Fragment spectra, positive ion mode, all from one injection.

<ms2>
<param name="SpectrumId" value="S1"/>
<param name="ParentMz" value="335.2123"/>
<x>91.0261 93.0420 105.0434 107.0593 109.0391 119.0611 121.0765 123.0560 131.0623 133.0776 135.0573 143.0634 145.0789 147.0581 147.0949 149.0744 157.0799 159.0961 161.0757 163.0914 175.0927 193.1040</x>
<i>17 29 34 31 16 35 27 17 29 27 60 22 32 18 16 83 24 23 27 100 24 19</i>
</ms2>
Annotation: Low-mass fragments fit 109.0391 C5H5N2O+. Elutes at 4.3 min.

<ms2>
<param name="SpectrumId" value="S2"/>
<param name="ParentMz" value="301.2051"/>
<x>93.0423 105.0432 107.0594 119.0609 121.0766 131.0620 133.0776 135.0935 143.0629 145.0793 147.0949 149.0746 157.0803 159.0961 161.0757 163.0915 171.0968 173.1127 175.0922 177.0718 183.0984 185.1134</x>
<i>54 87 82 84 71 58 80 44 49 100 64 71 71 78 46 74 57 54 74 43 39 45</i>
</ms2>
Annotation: Unassigned. Elutes at 4.3 min.

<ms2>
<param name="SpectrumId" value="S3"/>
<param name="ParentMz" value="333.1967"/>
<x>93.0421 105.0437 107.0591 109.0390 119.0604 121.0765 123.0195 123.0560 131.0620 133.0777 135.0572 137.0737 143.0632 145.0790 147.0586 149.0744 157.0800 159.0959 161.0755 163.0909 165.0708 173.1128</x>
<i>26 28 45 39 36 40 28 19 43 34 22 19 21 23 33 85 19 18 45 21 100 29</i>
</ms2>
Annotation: Low-mass fragments fit 119.0604 C7H7N2+. Elutes at 4.4 min.

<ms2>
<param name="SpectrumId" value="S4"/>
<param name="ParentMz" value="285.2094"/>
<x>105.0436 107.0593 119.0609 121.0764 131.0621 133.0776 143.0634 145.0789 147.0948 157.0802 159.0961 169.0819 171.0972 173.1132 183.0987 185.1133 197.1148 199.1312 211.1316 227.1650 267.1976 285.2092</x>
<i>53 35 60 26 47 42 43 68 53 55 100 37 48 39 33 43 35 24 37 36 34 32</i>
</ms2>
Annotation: Mass differences fit H2O to 267.1976. Low-mass fragments fit 119.0609 C7H7N2+. Elutes at 4.4 min.

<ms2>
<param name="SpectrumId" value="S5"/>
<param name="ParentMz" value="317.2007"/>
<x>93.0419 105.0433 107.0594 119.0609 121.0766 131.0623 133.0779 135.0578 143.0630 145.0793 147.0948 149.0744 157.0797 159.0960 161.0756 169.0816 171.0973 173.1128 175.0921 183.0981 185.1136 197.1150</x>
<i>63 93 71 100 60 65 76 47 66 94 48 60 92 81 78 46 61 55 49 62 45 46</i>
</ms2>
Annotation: Low-mass fragments fit 119.0609 C7H7N2+. Elutes at 4.4 min.

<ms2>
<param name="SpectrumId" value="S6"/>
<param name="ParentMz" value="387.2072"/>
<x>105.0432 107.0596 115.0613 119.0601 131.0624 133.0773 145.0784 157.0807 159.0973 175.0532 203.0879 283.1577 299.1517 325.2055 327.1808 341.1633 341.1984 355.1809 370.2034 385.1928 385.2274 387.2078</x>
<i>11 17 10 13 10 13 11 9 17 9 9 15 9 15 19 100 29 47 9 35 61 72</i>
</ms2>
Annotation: Mass differences fit CH4O to 355.1809. Low-mass fragments fit 119.0601 C7H7N2+. Elutes at 4.4 min.

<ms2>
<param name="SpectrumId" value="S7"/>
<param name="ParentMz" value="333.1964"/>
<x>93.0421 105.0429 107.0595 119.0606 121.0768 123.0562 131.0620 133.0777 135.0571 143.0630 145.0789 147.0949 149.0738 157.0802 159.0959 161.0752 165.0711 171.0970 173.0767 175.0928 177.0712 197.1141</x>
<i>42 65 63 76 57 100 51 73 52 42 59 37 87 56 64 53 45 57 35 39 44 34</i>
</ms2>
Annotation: Low-mass fragments fit 119.0606 C7H7N2+. Elutes at 4.4 min.

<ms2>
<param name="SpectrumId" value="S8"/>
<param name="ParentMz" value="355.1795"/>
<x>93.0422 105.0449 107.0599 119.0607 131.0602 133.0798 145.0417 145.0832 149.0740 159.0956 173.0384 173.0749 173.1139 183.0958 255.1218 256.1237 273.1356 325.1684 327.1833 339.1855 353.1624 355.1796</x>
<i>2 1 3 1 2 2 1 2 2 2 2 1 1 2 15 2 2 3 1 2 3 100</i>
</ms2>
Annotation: Mass differences fit CH2O to 325.1684. Low-mass fragments fit 119.0607 C7H7N2+, 107.0599 C6H7N2+, 105.0449 C6H5N2+. Elutes at 4.4 min.

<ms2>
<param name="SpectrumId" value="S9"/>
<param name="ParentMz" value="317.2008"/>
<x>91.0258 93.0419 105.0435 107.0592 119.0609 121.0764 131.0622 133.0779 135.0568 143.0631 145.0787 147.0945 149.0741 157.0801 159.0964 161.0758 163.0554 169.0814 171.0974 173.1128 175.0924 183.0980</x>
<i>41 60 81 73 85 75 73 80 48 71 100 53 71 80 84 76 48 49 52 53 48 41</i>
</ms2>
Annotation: Low-mass fragments fit 119.0609 C7H7N2+. Elutes at 4.4 min.

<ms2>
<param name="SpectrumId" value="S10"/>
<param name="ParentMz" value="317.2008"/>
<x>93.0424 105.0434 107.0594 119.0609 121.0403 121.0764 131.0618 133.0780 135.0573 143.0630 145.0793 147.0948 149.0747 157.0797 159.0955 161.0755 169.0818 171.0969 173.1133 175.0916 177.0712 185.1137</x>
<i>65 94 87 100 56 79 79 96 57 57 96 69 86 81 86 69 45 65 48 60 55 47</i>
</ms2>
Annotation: Low-mass fragments fit 119.0609 C7H7N2+. Elutes at 4.5 min.

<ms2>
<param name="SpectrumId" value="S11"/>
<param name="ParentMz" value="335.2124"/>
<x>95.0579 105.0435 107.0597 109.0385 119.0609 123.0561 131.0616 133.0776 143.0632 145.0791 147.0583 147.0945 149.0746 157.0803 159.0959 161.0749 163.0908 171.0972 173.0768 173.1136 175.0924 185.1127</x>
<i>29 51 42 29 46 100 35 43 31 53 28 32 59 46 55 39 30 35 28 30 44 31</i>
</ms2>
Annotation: Low-mass fragments fit 119.0609 C7H7N2+. Elutes at 4.5 min.

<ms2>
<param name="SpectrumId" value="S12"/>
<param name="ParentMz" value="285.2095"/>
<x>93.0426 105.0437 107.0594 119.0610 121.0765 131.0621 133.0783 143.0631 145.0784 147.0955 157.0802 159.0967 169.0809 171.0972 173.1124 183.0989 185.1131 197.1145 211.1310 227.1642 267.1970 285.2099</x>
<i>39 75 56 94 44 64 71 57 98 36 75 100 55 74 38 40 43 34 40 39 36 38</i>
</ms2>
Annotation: Low-mass fragments fit 119.0610 C7H7N2+. Elutes at 4.5 min.

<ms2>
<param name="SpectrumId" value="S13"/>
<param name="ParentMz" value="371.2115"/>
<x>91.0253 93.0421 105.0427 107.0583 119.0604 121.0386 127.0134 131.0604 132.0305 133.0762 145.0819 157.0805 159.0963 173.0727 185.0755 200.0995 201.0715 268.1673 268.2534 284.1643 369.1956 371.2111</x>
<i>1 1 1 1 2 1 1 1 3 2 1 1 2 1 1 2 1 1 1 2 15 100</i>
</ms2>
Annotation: Low-mass fragments fit 119.0604 C7H7N2+. Elutes at 4.5 min.

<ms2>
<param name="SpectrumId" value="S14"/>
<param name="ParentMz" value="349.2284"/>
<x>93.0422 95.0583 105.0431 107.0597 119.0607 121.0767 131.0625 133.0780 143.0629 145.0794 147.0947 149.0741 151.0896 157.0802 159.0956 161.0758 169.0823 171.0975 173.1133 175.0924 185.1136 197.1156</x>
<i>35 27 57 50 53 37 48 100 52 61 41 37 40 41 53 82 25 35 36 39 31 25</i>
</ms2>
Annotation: Low-mass fragments fit 119.0607 C7H7N2+. Elutes at 4.5 min.

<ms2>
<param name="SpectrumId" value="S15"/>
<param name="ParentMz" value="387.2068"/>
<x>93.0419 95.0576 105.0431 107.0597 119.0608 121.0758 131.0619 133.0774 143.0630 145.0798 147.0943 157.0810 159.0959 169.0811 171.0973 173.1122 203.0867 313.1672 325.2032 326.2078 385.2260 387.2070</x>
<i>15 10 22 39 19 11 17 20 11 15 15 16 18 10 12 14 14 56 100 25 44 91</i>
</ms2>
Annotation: Low-mass fragments fit 119.0608 C7H7N2+. Elutes at 4.5 min.

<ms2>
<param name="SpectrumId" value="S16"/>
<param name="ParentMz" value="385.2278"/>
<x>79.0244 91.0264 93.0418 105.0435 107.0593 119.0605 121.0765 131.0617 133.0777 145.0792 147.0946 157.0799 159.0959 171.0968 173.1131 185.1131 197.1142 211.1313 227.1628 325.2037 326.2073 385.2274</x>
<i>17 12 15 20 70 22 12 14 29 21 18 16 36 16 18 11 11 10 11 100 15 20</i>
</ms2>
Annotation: Low-mass fragments fit 119.0605 C7H7N2+. Elutes at 4.6 min.

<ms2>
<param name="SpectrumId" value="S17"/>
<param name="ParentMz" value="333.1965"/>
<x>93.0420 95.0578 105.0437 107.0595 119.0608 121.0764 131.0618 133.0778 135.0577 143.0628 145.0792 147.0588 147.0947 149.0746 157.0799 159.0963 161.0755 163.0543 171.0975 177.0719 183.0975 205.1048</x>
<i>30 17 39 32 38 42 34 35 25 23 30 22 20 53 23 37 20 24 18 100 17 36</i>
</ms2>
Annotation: Low-mass fragments fit 119.0608 C7H7N2+. Elutes at 4.6 min.

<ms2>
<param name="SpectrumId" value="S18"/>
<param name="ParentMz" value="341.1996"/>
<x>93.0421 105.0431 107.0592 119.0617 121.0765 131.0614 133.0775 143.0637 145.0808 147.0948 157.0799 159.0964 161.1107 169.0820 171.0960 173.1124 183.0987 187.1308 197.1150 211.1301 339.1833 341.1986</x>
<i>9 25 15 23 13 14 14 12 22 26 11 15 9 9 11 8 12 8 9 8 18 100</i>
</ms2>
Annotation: Ion formula probably C15H33O6S+. The call may need more than this one scan. Much of the strong signal is not assigned to this ion. Elutes at 4.7 min.

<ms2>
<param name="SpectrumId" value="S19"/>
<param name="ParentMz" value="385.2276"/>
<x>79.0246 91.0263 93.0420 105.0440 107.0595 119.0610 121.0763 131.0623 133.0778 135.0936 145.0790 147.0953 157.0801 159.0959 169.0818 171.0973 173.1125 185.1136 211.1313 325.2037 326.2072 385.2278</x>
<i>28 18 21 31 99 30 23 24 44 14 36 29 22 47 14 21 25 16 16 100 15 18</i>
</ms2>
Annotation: Low-mass fragments fit 119.0610 C7H7N2+. Elutes at 4.7 min.

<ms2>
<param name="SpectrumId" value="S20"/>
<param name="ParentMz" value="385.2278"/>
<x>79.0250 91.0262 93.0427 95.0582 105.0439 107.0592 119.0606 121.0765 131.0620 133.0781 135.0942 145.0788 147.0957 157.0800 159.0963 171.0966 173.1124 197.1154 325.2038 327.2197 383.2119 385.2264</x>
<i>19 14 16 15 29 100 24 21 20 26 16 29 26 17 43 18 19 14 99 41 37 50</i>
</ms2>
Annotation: Low-mass fragments fit 119.0606 C7H7N2+. Elutes at 4.7 min.

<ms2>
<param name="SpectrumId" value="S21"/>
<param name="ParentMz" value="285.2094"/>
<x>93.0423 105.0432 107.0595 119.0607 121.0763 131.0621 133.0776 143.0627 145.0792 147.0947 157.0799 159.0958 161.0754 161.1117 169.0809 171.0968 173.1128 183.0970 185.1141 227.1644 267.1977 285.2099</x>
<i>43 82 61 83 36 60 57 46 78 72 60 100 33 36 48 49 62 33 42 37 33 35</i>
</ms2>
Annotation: Mass differences fit H2O to 267.1977. Low-mass fragments fit 119.0607 C7H7N2+. Elutes at 4.7 min.

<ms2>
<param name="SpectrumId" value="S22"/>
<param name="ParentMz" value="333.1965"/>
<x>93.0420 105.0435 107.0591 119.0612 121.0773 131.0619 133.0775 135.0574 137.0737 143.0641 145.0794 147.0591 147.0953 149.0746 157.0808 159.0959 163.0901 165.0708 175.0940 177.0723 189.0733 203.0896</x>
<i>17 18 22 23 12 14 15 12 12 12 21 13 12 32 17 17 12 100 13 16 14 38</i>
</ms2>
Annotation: Unknown. Elutes at 4.7 min.

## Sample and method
Organism or sample type: Sarcophyton glaucum
Mass spectrometer: maXis
Preparation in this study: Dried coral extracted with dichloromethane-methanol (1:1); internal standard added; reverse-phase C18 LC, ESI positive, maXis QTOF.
Sample metadata: latitude and longitude as deposited: 7.21 N, 134.38 E; method: C18 reverse phase, ESI positive, maXis; extract: dichloromethane-methanol (1:1); genotype: clade D; material: soft coral tissue, dried
Data set: Sarcophyton coral samples from Palau
Accession: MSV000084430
